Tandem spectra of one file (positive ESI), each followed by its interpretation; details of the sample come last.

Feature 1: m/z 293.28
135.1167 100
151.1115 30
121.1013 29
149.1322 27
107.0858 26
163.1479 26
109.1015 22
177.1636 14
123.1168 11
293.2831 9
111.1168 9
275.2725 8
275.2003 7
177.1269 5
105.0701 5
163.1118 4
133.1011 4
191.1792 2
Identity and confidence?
No confident match or formula. tR 7.4 min.

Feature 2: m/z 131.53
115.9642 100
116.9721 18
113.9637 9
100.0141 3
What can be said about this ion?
Likely inorganic or metal-containing ion. tR 7.4 min.

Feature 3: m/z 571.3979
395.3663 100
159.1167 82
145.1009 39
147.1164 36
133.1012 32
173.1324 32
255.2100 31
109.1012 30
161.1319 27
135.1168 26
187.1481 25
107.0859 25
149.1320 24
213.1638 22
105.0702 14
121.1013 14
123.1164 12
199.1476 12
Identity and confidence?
By mass alone: 173.1324 C13H17+, 161.1319 C12H17+, 159.1167 C12H15+, 149.1320 C11H17+, 147.1164 C11H15+, 145.1009 C11H13+, 135.1168 C10H15+, 133.1012 C10H13+, 123.1164 C9H15+, 109.1012 C8H13+, 107.0859 C8H11+, 105.0702 C8H9+. tR 7.4 min.

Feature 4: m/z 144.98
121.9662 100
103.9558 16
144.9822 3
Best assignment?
Likely inorganic or metal-containing ion. tR 7.4 min.

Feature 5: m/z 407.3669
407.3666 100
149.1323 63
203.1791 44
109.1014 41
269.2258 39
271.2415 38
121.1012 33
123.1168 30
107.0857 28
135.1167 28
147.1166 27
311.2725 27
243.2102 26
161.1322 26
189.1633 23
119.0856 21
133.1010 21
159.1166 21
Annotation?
By mass alone: 161.1322 C12H17+, 159.1166 C12H15+, 149.1323 C11H17+, 147.1166 C11H15+, 135.1167 C10H15+, 133.1010 C10H13+, 123.1168 C9H15+, 119.0856 C9H11+, 109.1014 C8H13+, 107.0857 C8H11+. tR 7.4 min.

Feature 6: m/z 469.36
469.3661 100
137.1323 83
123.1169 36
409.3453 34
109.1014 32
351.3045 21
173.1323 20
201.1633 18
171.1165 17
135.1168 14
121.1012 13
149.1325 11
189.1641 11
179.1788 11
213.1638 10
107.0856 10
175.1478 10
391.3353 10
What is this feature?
By mass alone: 173.1323 C13H17+, 171.1165 C13H15+, 149.1325 C11H17+, 137.1323 C10H17+, 135.1168 C10H15+, 123.1169 C9H15+, 109.1014 C8H13+, 107.0856 C8H11+. tR 7.5 min.

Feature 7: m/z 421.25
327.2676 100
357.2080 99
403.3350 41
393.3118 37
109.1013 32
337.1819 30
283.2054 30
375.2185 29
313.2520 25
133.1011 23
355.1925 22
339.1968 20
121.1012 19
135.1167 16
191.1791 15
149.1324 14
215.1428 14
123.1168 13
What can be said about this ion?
By mass alone: 149.1324 C11H17+, 135.1167 C10H15+, 133.1011 C10H13+, 123.1168 C9H15+, 109.1013 C8H13+. tR 7.5 min.

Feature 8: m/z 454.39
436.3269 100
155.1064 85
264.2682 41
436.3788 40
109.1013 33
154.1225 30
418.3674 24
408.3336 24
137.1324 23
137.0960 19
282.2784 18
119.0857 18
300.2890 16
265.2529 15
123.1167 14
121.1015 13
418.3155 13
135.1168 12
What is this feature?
By mass alone: 155.1064 C9H15O2+, 154.1225 C9H16NO+, 137.1324 C10H17+, 137.0960 C9H13O+, 135.1168 C10H15+, 123.1167 C9H15+, 119.0857 C9H11+, 109.1013 C8H13+. tR 7.5 min.

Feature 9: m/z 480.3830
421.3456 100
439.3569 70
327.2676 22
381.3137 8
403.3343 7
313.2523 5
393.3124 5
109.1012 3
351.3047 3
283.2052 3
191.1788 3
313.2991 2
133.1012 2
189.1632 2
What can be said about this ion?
No confident match or formula. tR 7.5 min.

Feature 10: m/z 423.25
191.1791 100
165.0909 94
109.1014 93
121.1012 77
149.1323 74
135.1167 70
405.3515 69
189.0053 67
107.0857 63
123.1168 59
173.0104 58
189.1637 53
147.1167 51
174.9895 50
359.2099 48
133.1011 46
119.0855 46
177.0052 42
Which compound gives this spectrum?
By mass alone: 149.1323 C11H17+, 147.1167 C11H15+, 135.1167 C10H15+, 133.1011 C10H13+, 123.1168 C9H15+, 119.0855 C9H11+, 109.1014 C8H13+, 107.0857 C8H11+. tR 7.5 min.

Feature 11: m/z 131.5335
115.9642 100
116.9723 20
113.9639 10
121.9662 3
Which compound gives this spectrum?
Likely inorganic or metal-containing ion. tR 7.5 min.

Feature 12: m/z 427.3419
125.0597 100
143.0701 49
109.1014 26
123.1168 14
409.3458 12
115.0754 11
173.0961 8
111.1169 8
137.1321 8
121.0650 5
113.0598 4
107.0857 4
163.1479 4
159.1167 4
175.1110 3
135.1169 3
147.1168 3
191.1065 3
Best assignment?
By mass alone: 143.0701 C7H11O3+, 137.1321 C10H17+, 125.0597 C7H9O2+, 123.1168 C9H15+, 115.0754 C6H11O2+, 111.1169 C8H15+, 109.1014 C8H13+. tR 7.5 min.

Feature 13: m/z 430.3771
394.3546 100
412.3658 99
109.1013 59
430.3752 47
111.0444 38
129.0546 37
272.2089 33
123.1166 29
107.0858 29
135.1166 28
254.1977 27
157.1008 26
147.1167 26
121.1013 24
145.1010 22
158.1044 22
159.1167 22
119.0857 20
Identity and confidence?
Ion formula probably C29H49O2+. Class: Steroids and steroid derivatives. The selected precursor is its M+1 isotope peak. tR 7.5 min.

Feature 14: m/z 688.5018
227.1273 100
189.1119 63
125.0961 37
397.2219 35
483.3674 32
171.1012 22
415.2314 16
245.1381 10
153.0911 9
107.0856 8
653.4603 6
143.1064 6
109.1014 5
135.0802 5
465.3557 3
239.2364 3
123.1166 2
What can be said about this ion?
By mass alone: 171.1012 C9H15O3+, 153.0911 C9H13O2+, 143.1064 C8H15O2+, 125.0961 C8H13O+, 109.1014 C8H13+, 107.0856 C8H11+. tR 7.6 min.

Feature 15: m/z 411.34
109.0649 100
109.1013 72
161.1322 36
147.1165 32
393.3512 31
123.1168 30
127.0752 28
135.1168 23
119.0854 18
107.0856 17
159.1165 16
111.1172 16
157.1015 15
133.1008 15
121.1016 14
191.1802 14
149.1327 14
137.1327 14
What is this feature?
By mass alone: 161.1322 C12H17+, 159.1165 C12H15+, 157.1015 C12H13+, 149.1327 C11H17+, 147.1165 C11H15+, 137.1327 C10H17+, 135.1168 C10H15+, 133.1008 C10H13+, 127.0752 C7H11O2+, 123.1168 C9H15+, 119.0854 C9H11+, 111.1172 C8H15+, 109.1013 C8H13+, 109.0649 C7H9O+, 107.0856 C8H11+. tR 7.6 min.

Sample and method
Listed for the study as a whole: Homo sapiens, Felis catus
Instrument: qExactive
Preparation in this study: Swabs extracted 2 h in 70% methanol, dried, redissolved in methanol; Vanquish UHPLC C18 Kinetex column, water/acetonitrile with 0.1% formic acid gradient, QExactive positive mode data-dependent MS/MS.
Extract: 70% methanol swab extract
Method: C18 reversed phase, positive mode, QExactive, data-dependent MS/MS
Data set: Fermentation Festival Samples GNPS
MassIVE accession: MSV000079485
